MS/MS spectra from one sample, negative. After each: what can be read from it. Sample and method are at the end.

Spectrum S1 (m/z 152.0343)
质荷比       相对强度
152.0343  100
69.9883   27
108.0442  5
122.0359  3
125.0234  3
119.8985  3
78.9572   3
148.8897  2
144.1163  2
Losses from the precursor: HCN to 125.0234, CO2 to 108.0442. Retention 33.4 min. Collision energy 21.5.

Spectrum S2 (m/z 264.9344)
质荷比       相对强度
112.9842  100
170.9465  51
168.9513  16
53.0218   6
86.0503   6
Reads as inorganic or metal-containing ion. Retention 33.4 min. Collision energy 21.5.

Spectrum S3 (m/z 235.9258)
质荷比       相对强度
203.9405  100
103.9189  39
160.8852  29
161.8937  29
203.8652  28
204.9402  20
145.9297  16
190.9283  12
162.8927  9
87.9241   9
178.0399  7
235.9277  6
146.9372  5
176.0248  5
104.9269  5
Reads as inorganic or metal-containing ion. Retention 33.4 min. Collision energy 21.5.

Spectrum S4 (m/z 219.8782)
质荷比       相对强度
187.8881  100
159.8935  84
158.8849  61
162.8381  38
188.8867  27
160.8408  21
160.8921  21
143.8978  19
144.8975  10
Reads as inorganic or metal-containing ion. Retention 33.4 min. Collision energy 21.5.

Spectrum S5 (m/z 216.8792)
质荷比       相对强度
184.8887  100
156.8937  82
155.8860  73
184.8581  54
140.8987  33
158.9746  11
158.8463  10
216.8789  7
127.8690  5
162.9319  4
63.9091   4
Reads as inorganic or metal-containing ion. Retention 33.4 min. Collision energy 21.5.

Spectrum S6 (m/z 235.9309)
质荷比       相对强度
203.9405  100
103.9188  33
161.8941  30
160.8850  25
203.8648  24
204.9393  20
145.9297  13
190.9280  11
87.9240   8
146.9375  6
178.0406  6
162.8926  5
Reads as inorganic or metal-containing ion. The spectrum may be mixed. Retention 33.4 min. Collision energy 21.5.

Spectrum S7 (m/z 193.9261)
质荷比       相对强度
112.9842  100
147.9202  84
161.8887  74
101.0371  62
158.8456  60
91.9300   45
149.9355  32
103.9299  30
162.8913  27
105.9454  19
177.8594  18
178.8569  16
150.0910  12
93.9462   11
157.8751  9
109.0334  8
Reads as inorganic or metal-containing ion. The spectrum may be mixed. Retention 33.4 min. Collision energy 21.5.

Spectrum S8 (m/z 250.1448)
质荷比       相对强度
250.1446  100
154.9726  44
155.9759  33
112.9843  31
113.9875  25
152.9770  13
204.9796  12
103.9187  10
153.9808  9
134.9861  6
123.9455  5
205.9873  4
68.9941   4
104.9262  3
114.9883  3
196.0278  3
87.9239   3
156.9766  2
Reads as inorganic or metal-containing ion. The spectrum may be mixed. Retention 33.4 min. Collision energy 21.5.

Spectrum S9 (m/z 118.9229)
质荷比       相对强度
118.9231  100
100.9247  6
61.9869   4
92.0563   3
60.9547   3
Reads as inorganic or metal-containing ion. The spectrum may be mixed. Retention 33.4 min. Collision energy 21.5.

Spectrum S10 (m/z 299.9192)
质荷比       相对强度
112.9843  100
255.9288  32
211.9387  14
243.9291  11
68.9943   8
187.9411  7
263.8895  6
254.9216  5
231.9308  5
Reads as inorganic or metal-containing ion. Retention 33.4 min. Collision energy 21.5.

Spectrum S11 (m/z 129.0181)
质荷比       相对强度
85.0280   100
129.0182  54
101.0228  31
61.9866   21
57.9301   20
Reads as inorganic or metal-containing ion. A better scan would help confirm this. The spectrum may be mixed. Retention 33.4 min. Collision energy 21.5.

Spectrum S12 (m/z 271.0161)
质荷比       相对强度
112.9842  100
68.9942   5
Reads as inorganic or metal-containing ion. Retention 33.5 min. Collision energy 21.5.

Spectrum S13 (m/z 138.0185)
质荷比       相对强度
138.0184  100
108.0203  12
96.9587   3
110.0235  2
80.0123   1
Reads as inorganic or metal-containing ion. A better scan would help confirm this. Retention 33.5 min. Collision energy 21.5.

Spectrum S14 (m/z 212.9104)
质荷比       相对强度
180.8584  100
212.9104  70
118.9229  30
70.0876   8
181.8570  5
Reads as inorganic or metal-containing ion. The spectrum may be mixed. Retention 33.5 min. Collision energy 21.5.

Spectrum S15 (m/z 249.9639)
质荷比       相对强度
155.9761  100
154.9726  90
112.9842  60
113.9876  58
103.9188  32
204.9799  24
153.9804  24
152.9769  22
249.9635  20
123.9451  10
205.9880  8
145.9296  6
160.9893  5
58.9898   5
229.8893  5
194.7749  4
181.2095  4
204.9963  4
Reads as inorganic or metal-containing ion. The spectrum may be mixed. Retention 33.5 min. Collision energy 21.5.

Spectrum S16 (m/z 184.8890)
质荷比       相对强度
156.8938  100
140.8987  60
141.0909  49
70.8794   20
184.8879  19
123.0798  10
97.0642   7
Losses from the precursor: CO to 156.8938, CO2 to 140.8987. The spectrum may be mixed. Retention 33.5 min. Collision energy 21.5.

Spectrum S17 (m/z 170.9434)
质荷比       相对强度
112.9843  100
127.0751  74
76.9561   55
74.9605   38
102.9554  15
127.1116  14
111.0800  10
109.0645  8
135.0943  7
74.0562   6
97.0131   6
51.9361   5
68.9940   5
Reads as inorganic or metal-containing ion. The spectrum may be mixed. Retention 33.5 min. Collision energy 21.5.

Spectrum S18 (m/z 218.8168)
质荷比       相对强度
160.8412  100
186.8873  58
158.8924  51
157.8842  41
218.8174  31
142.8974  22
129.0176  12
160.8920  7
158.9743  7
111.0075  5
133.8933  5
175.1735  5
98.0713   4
Reads as inorganic or metal-containing ion. The spectrum may be mixed. Retention 33.5 min. Collision energy 21.5.

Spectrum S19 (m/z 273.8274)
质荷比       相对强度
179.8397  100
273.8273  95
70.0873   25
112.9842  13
Reads as inorganic or metal-containing ion. Retention 33.5 min. Collision energy 21.5.

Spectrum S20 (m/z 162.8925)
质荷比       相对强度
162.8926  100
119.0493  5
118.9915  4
Reads as inorganic or metal-containing ion. A better scan would help confirm this. The spectrum may be mixed. Retention 33.5 min. Collision energy 21.5.

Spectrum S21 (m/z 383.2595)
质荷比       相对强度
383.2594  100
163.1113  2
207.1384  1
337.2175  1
C25H35O3-; most likely C25H36O3 as [M-H]-. No structure assigned. Class: Benzene and substituted derivatives. Retention 33.5 min. Collision energy 21.5.
Assigned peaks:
  383.2594 C25H35O3- (precursor)
  337.2175 C23H29O2- (C2H6O lost)
  207.1384 C13H19O2-

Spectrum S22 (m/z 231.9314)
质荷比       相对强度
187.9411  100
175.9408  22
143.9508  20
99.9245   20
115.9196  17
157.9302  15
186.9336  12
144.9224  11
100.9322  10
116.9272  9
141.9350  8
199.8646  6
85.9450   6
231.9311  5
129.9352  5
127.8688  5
Reads as inorganic or metal-containing ion. Retention 33.5 min. Collision energy 21.5.

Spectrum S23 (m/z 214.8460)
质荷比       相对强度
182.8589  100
Reads as inorganic or metal-containing ion. A better scan would help confirm this. The spectrum may be mixed. Retention 33.5 min. Collision energy 21.5.

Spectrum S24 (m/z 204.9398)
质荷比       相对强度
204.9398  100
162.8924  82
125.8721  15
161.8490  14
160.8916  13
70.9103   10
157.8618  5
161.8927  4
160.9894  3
Reads as inorganic or metal-containing ion. Retention 33.5 min. Collision energy 21.5.

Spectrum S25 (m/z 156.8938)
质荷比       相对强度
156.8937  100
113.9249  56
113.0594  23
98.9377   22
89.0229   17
Reads as inorganic or metal-containing ion. The spectrum may be mixed. Retention 33.6 min. Collision energy 21.5.

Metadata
Source: Solanum lycopersicum
Acquired on: Thermo Q Exactive Plus Orbitrap
Study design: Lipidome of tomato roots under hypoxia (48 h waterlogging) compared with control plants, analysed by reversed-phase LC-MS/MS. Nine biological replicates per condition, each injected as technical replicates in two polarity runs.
Treatment: hypoxia (48 h waterlogging)
Method: C30 reversed phase, negative mode
Material: roots
Extract: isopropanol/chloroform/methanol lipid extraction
Strain: Moneymaker
Dataset: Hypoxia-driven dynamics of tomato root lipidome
